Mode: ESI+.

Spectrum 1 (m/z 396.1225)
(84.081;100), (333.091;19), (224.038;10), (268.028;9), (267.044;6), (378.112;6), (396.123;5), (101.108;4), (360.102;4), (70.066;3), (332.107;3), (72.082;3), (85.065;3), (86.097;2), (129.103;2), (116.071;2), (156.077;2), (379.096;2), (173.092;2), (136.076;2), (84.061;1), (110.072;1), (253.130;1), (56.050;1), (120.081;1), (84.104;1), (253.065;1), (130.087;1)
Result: Ion formula probably C17H22N3O6S+. Confidence 0.51. Observed at 9.3 min.
Peak assignments: m/z 84.081 C5H10N+; m/z 224.038 C10H10NO3S+; m/z 267.044 C11H11N2O4S+; m/z 268.028 C11H10NO5S+; m/z 333.091 C16H17N2O4S+; m/z 378.112 C17H20N3O5S+; m/z 396.123 C17H22N3O6S+ (precursor)

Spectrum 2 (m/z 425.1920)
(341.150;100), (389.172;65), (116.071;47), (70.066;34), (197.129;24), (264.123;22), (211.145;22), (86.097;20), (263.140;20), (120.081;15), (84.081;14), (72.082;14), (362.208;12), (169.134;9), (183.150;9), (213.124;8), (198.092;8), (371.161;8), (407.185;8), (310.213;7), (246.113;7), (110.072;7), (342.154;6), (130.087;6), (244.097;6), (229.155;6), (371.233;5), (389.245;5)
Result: C20H29N2O8+; most likely C20H28N2O8 as [M+H]+. No structure assigned. Class: Carboxylic acids and derivatives. Confidence 0.85. Observed at 9.3 min.
Chance of each structure for C20H28N2O8 [M+H]+: O=C(CNC(Cc1ccccc1)C(=O)N1CCCC1C(=O)O)C(O)C(O)C(O)CO (in silico) 0.12; O=C(O)C1CCCN1C(=O)C(Cc1ccccc1)NCC1(O)OC(CO)C(O)C1O (in silico) 0.04; something else 0.84
Peak assignments: m/z 70.066 C4H8N+; m/z 72.082 C4H10N+; m/z 84.081 C5H10N+; m/z 86.097 C5H12N+; m/z 116.071 C5H10NO2+; m/z 120.081 C8H10N+; m/z 130.087 C6H12NO2+; m/z 169.134 C9H17N2O+; m/z 183.150 C10H19N2O+; m/z 197.129 C10H17N2O2+; m/z 198.092 C13H12NO+; m/z 211.145 C11H19N2O2+; m/z 213.124 C10H17N2O3+; m/z 229.155 C11H21N2O3+; m/z 244.097 C14H14NO3+; m/z 246.113 C14H16NO3+; m/z 263.140 C14H19N2O3+; m/z 264.123 C14H18NO4+; m/z 341.150 C19H21N2O4+; m/z 371.161 C20H23N2O5+; m/z 389.172 C20H25N2O6+

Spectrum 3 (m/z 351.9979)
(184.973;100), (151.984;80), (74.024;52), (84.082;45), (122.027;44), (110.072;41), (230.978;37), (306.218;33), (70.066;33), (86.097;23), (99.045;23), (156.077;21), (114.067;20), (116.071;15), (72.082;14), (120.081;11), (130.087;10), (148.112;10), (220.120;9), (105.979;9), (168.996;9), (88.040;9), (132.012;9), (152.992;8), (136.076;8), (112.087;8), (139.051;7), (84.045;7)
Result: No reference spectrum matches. Ranked ion formulas (unconfirmed): C14H11ClN3O2S2+ (81% of fragment height). Fragments with one fitting formula: 148.112 C10H14N+, 139.051 C6H7N2O2+, 120.081 C8H10N+, 116.071 C5H10NO2+, 114.067 C4H8N3O+, 112.087 C5H10N3+, 99.045 C5H7O2+, 88.040 C3H6NO2+, 86.097 C5H12N+, 84.082 C5H10N+, 84.045 C4H6NO+, 74.024 C2H4NO2+, 72.082 C4H10N+, 70.066 C4H8N+. Observed at 9.3 min.

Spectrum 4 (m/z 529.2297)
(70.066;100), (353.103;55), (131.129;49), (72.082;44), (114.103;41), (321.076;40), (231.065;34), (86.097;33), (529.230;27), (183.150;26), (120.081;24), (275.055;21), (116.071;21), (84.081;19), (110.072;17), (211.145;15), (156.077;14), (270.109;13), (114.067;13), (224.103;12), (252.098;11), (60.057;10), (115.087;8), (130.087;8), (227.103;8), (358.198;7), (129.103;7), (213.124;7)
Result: Ion formula probably C26H33N4O8+. Confidence 0.54. Observed at 9.3 min.
Peak assignments: m/z 70.066 C4H8N+; m/z 72.082 C4H10N+; m/z 84.081 C5H10N+; m/z 86.097 C5H12N+; m/z 110.072 C5H8N3+; m/z 114.067 C4H8N3O+; m/z 114.103 C5H12N3+; m/z 115.087 C5H11N2O+; m/z 116.071 C5H10NO2+; m/z 120.081 C8H10N+; m/z 129.103 C6H13N2O+; m/z 130.087 C6H12NO2+; m/z 131.129 C5H15N4+; m/z 156.077 C6H10N3O2+; m/z 183.150 C10H19N2O+; m/z 211.145 C11H19N2O2+; m/z 213.124 C10H17N2O3+; m/z 224.103 C10H14N3O3+; m/z 227.103 C10H15N2O4+; m/z 231.065 C13H11O4+; m/z 252.098 C11H14N3O4+; m/z 270.109 C11H16N3O5+; m/z 275.055 C14H11O6+; m/z 321.076 C19H13O5+; m/z 353.103 C20H17O6+; m/z 358.198 C16H28N3O6+; m/z 529.230 C26H33N4O8+ (precursor)

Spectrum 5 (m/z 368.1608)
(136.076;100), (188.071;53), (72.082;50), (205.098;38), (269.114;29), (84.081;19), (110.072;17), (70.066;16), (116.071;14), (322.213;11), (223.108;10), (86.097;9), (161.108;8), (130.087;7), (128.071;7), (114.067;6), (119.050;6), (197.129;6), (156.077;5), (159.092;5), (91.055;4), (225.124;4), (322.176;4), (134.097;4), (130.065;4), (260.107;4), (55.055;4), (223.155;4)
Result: [M+H]+ of C20H21N3O4; a weak lead is YW dipeptide, NC(Cc1ccc(O)cc1)C(=O)NC(Cc1c[nH]c2ccccc12)C(=O)O or something close to it. Class: Carboxylic acids and derivatives. Confidence 0.51. Observed at 9.3 min.
Chance of each structure for C20H21N3O4 [M+H]+: YW dipeptide, NC(Cc1ccc(O)cc1)C(=O)NC(Cc1c[nH]c2ccccc12)C(=O)O 0.41; NC(Cc1ccc(O)cc1)C(=O)OC(=O)C(N)Cc1c[nH]c2ccccc12 0.03; something else 0.56
Peak assignments: m/z 70.066 C4H8N+; m/z 72.082 C4H10N+; m/z 84.081 C5H10N+; m/z 86.097 C5H12N+; m/z 91.055 C7H7+; m/z 110.072 C5H8N3+; m/z 114.067 C4H8N3O+; m/z 116.071 C5H10NO2+; m/z 119.050 C8H7O+; m/z 128.071 C6H10NO2+; m/z 130.087 C6H12NO2+; m/z 136.076 C8H10NO+; m/z 156.077 C6H10N3O2+; m/z 159.092 C10H11N2+; m/z 161.108 C10H13N2+; m/z 188.071 C11H10NO2+; m/z 197.129 C10H17N2O2+; m/z 205.098 C11H13N2O2+; m/z 223.108 C11H15N2O3+; m/z 225.124 C11H17N2O3+

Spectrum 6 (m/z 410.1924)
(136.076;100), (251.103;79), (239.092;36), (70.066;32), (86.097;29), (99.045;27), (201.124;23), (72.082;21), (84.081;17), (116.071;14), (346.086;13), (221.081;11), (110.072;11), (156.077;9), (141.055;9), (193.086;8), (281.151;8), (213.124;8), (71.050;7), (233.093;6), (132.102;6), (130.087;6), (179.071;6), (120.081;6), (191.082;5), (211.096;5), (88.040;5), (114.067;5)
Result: [M+H]+ of C19H27N3O7; a weak lead is Glu-Tyr-Val, CC(C)C(NC(=O)C(Cc1ccc(O)cc1)NC(=O)C(N)CCC(=O)O)C(=O)O or something close to it. Confidence 0.50. Observed at 9.3 min.
Peak assignments: m/z 70.066 C4H8N+; m/z 71.050 C4H7O+; m/z 72.082 C4H10N+; m/z 84.081 C5H10N+; m/z 86.097 C5H12N+; m/z 88.040 C3H6NO2+; m/z 99.045 C5H7O2+; m/z 110.072 C5H8N3+; m/z 114.067 C4H8N3O+; m/z 116.071 C5H10NO2+; m/z 120.081 C8H10N+; m/z 130.087 C6H12NO2+; m/z 132.102 C6H14NO2+; m/z 136.076 C8H10NO+; m/z 141.055 C7H9O3+; m/z 156.077 C6H10N3O2+; m/z 179.071 C10H11O3+; m/z 191.082 C10H11N2O2+; m/z 193.086 C11H13O3+; m/z 201.124 C9H17N2O3+; m/z 213.124 C10H17N2O3+; m/z 221.081 C12H13O4+; m/z 233.093 C12H13N2O3+; m/z 239.092 C12H15O5+; m/z 251.103 C12H15N2O4+; m/z 281.151 C14H21N2O4+

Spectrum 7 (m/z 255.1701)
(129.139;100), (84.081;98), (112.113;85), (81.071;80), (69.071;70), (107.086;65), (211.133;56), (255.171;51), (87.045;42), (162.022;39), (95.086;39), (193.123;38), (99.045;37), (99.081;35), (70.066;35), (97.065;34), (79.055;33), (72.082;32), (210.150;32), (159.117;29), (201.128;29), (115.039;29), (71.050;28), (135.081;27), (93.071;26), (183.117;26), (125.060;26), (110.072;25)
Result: Ion formula probably C13H23N2O3+. This spectrum alone may not be enough to confirm it. Confidence 0.60. Observed at 9.4 min.
Peak assignments: m/z 69.071 C5H9+; m/z 70.066 C4H8N+; m/z 71.050 C4H7O+; m/z 72.082 C4H10N+; m/z 79.055 C6H7+; m/z 81.071 C6H9+; m/z 84.081 C5H10N+; m/z 87.045 C4H7O2+; m/z 93.071 C7H9+; m/z 95.086 C7H11+; m/z 97.065 C6H9O+; m/z 99.045 C5H7O2+; m/z 99.081 C6H11O+; m/z 107.086 C8H11+; m/z 112.113 C7H14N+; m/z 115.039 C5H7O3+; m/z 125.060 C7H9O2+; m/z 129.139 C7H17N2+; m/z 135.081 C9H11O+; m/z 159.117 C12H15+; m/z 193.123 C12H17O2+; m/z 210.150 C12H20NO2+; m/z 211.133 C12H19O3+; m/z 255.171 C13H23N2O3+ (precursor)

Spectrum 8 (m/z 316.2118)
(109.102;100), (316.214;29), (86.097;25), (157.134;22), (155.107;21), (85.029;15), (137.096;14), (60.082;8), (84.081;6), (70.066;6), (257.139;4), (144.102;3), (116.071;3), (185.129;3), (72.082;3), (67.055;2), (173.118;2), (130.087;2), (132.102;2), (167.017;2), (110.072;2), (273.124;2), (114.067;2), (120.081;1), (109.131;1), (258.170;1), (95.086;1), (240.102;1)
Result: Tentatively the lipid CAR 9:1;O (C16H29NO5, [M+H]+). Confidence 0.61. Observed at 9.4 min.
Peak assignments: m/z 60.082 C3H10N+; m/z 70.066 C4H8N+; m/z 84.081 C5H10N+; m/z 85.029 C4H5O2+; m/z 86.097 C5H12N+; m/z 109.102 C8H13+; m/z 137.096 C9H13O+; m/z 155.107 C9H15O2+; m/z 316.214 C16H30NO5+ (precursor)

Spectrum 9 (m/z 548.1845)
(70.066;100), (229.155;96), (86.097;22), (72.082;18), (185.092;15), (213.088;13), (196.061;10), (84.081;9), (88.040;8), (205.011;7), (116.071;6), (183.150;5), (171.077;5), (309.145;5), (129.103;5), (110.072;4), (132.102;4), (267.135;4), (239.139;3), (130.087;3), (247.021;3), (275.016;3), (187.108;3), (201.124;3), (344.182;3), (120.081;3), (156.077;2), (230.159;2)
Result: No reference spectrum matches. Ranked ion formulas (unconfirmed): C20H30N5O13+ (100% of fragment height). Fragments with one fitting formula: 171.077 C7H11N2O3+, 116.071 C5H10NO2+, 88.040 C3H6NO2+, 86.097 C5H12N+, 84.081 C5H10N+, 72.082 C4H10N+, 70.066 C4H8N+. Observed at 9.4 min.

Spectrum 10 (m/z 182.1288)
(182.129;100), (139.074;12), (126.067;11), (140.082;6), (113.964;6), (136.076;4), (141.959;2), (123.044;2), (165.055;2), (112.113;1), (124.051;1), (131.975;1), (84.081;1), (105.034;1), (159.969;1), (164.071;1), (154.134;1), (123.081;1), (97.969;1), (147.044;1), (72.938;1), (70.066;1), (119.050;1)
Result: C9H16N3O+; most likely C9H15N3O as [M+H]+. No structure assigned. Confidence 0.86. Observed at 9.4 min.
Peak assignments: m/z 70.066 C4H8N+; m/z 84.081 C5H10N+; m/z 112.113 C7H14N+; m/z 123.081 C8H11O+; m/z 124.051 C5H6N3O+; m/z 126.067 C5H8N3O+; m/z 136.076 C8H10NO+; m/z 139.074 C6H9N3O+•; m/z 140.082 C6H10N3O+; m/z 154.134 C8H16N3+; m/z 182.129 C9H16N3O+ (precursor)

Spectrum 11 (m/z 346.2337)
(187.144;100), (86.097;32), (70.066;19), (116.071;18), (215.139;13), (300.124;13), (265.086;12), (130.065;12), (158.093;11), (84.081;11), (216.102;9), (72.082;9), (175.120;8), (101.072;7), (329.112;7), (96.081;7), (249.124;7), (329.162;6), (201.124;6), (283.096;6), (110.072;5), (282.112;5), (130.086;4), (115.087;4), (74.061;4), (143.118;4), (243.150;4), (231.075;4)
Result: [M+H]+ of C16H31N3O5; a weak lead is Thr-Leu-Ile, CCC(C)C(NC(=O)C(CC(C)C)NC(=O)C(N)C(C)O)C(=O)O or something close to it. Confidence 0.51. Observed at 9.4 min.
Peak assignments: m/z 70.066 C4H8N+; m/z 72.082 C4H10N+; m/z 74.061 C3H8NO+; m/z 84.081 C5H10N+; m/z 86.097 C5H12N+; m/z 96.081 C6H10N+; m/z 101.072 C4H9N2O+; m/z 110.072 C5H8N3+; m/z 115.087 C5H11N2O+; m/z 116.071 C5H10NO2+; m/z 130.065 C9H8N+; m/z 130.086 C6H12NO2+; m/z 158.093 C6H12N3O2+; m/z 187.144 C9H19N2O2+; m/z 201.124 C9H17N2O3+; m/z 215.139 C10H19N2O3+

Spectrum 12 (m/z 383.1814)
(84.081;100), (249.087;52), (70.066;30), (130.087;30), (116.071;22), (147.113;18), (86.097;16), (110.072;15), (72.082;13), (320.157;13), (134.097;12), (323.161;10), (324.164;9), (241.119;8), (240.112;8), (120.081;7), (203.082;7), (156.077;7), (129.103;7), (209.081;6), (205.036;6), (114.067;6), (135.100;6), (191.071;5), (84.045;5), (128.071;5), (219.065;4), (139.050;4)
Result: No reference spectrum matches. Ranked ion formulas (unconfirmed): C18H27N2O7+ (84% of fragment height). Losses from the precursor: C2H4O2 to 323.161. Fragments with one fitting formula: 156.077 C6H10N3O2+, 147.113 C6H15N2O2+, 134.097 C9H12N+, 120.081 C8H10N+, 116.071 C5H10NO2+, 86.097 C5H12N+, 84.081 C5H10N+, 84.045 C4H6NO+, 72.082 C4H10N+, 70.066 C4H8N+. Observed at 9.4 min.

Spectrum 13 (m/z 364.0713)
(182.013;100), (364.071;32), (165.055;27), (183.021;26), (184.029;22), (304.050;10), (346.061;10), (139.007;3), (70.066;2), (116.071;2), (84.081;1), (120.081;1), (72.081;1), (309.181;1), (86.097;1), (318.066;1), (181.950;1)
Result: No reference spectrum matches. Ranked ion formulas (unconfirmed): C13H20NO7P2+ (95% of fragment height). Losses from the precursor: C2H4O2 to 304.050. Observed at 9.4 min.

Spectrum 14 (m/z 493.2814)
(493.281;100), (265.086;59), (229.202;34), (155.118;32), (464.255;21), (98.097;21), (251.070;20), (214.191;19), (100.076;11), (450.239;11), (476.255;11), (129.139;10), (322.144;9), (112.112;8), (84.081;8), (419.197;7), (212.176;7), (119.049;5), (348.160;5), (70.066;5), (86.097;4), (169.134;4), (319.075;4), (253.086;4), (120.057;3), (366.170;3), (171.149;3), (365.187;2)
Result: [M+H]+ of C28H36N4O4; a weak lead is O=C1C2c3cc(ccc3OC2c2ccc(O)cc2)C2CC(O)=NCCCN1CCCCNCCCN2 or something close to it. Class: 2-arylbenzofuran flavonoids. Confidence 0.52. Observed at 9.4 min.
Chance of each structure for C28H36N4O4 [M+H]+: O=C1C2c3cc(ccc3OC2c2ccc(O)cc2)C2CC(O)=NCCCN1CCCCNCCCN2 0.35; O=C1CC2NCCCNCCCCN(CCCN1)C(=O)C=Cc1ccc(O)c(c1)Oc1ccc2cc1 0.12; O=C1CC2NCCCNCCCCN(CCCN1)C(=O)C1c3c(cccc32)OC1c1ccc(O)cc1 0.11; O=C1CC2NCCCCNCCCN(CCCN1)C(=O)C1c3cc2ccc3OC1c1ccc(O)cc1 0.06; something else 0.36
Peak assignments: m/z 70.066 C4H8N+; m/z 84.081 C5H10N+; m/z 86.097 C5H12N+; m/z 98.097 C6H12N+; m/z 100.076 C5H10NO+; m/z 112.112 C7H14N+; m/z 119.049 C8H7O+; m/z 129.139 C7H17N2+; m/z 155.118 C8H15N2O+; m/z 169.134 C9H17N2O+; m/z 171.149 C9H19N2O+; m/z 212.176 C11H22N3O+; m/z 214.191 C11H24N3O+; m/z 229.202 C11H25N4O+; m/z 251.070 C16H11O3+; m/z 253.086 C16H13O3+; m/z 348.160 C22H22NO3+; m/z 365.187 C22H25N2O3+; m/z 419.197 C25H27N2O4+; m/z 450.239 C26H32N3O4+; m/z 464.255 C27H34N3O4+; m/z 476.255 C28H34N3O4+; m/z 493.281 C28H37N4O4+ (precursor)

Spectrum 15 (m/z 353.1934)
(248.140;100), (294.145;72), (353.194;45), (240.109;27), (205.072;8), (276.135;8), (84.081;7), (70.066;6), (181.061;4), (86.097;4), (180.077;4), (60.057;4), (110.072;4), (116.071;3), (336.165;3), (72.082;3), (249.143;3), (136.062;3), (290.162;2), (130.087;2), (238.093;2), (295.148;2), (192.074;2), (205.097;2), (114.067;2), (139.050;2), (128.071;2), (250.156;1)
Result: Ion formula probably C15H25N6O4+. Confidence 0.63. Observed at 9.4 min.
Peak assignments: m/z 70.066 C4H8N+; m/z 84.081 C5H10N+; m/z 86.097 C5H12N+; m/z 181.061 C8H9N2O3+; m/z 205.072 C9H9N4O2+; m/z 240.109 C9H14N5O3+; m/z 248.140 C13H18N3O2+; m/z 276.135 C14H18N3O3+; m/z 294.145 C14H20N3O4+; m/z 353.194 C15H25N6O4+ (precursor)

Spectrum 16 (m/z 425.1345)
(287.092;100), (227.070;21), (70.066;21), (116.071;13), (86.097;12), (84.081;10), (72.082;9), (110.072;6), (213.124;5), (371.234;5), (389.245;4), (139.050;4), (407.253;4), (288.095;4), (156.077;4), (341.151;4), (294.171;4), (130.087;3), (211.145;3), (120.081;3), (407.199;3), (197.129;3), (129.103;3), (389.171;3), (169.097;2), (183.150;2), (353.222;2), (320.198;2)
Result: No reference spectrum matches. Ranked ion formulas (unconfirmed): C22H21N2O7+ (79% of fragment height). The first would be C22H20N2O7 as [M+H]+. Assuming C22H21N2O7+: assigned ions: 287.092 C16H15O5+, 227.070 C14H11O3+, 116.071 C5H10NO2+, 86.097 C5H12N+, 84.081 C5H10N+, 72.082 C4H10N+, 70.066 C4H8N+. Observed at 9.4 min.

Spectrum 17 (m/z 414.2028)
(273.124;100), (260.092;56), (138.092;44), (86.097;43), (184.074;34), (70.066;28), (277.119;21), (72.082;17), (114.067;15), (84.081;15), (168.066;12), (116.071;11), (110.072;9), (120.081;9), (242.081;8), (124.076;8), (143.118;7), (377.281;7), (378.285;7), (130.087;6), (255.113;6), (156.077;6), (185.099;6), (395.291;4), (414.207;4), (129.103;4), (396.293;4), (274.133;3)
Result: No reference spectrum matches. Ranked ion formulas (unconfirmed): C22H28N3O5+ (94% of fragment height). The first would be C22H27N3O5 as [M+H]+. Assuming C22H28N3O5+: fragment formulas: 277.119 C14H17N2O4+, 273.124 C15H17N2O3+, 260.092 C14H14NO4+, 255.113 C15H15N2O2+, 242.081 C14H12NO3+, 168.066 C8H10NO3+, 156.077 C6H10N3O2+, 143.118 C7H15N2O+, 138.092 C8H12NO+, 130.087 C6H12NO2+, 124.076 C7H10NO+, 120.081 C8H10N+, 116.071 C5H10NO2+, 114.067 C4H8N3O+, 110.072 C5H8N3+, 86.097 C5H12N+, 84.081 C5H10N+, 72.082 C4H10N+, 70.066 C4H8N+. Observed at 9.4 min.

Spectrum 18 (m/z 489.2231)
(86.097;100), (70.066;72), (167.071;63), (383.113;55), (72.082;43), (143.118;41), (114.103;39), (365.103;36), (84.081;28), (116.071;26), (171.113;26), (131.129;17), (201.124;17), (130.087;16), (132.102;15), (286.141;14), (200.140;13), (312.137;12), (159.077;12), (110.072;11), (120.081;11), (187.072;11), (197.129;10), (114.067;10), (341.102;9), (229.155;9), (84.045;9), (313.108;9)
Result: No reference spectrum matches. No confident formula. Fragments with one fitting formula: 159.077 C6H11N2O3+, 131.129 C5H15N4+, 120.081 C8H10N+, 116.071 C5H10NO2+, 114.103 C5H12N3+, 86.097 C5H12N+, 84.081 C5H10N+, 84.045 C4H6NO+, 72.082 C4H10N+, 70.066 C4H8N+. Observed at 9.4 min.

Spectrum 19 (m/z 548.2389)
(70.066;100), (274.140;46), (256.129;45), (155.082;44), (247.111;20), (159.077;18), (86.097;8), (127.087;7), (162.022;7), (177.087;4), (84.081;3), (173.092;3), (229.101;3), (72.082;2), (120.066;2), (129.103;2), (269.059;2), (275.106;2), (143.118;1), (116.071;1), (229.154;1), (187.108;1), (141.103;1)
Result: Ion formula probably C22H38N5O9S+. Confidence 0.77. Observed at 9.4 min.
Peak assignments: m/z 70.066 C4H8N+; m/z 86.097 C5H12N+; m/z 127.087 C6H11N2O+; m/z 155.082 C7H11N2O2+; m/z 159.077 C6H11N2O3+; m/z 162.022 C5H8NO3S+; m/z 177.087 C6H13N2O4+; m/z 274.140 C11H20N3O5+

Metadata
Source given for the study: C57BL/6
MS platform: Q-Exactive
Preparation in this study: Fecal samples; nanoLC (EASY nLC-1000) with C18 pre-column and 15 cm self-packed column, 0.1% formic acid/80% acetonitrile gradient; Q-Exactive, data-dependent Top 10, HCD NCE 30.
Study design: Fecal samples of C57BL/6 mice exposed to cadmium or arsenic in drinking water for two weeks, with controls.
Method: nanoLC Q-Exactive positive DDA
Data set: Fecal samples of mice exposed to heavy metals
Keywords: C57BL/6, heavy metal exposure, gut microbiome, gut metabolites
